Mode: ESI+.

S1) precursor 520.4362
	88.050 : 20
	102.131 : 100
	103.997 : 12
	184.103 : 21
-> Ion formula probably C32H58NO4+. Some main peaks are unassigned, so the spectrum may be mixed. RT = 52.9 min

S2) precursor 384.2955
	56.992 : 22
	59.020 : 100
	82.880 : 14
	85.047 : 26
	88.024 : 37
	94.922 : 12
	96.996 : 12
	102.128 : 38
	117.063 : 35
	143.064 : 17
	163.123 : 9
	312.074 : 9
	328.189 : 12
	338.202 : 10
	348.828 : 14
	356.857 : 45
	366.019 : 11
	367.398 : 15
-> Unassigned. RT = 52.9 min

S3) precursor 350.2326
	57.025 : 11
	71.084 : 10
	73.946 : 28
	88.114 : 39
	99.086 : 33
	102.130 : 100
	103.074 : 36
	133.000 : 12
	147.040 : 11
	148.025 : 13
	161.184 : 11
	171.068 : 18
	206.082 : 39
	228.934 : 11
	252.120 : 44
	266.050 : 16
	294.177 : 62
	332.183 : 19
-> Ion formula probably C20H32NO4+. Some main peaks are unassigned, so the spectrum may be mixed. RT = 52.9 min

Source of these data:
Organism or sample type: Homo sapiens
MS platform: Orbitrap Eclipse
Preparation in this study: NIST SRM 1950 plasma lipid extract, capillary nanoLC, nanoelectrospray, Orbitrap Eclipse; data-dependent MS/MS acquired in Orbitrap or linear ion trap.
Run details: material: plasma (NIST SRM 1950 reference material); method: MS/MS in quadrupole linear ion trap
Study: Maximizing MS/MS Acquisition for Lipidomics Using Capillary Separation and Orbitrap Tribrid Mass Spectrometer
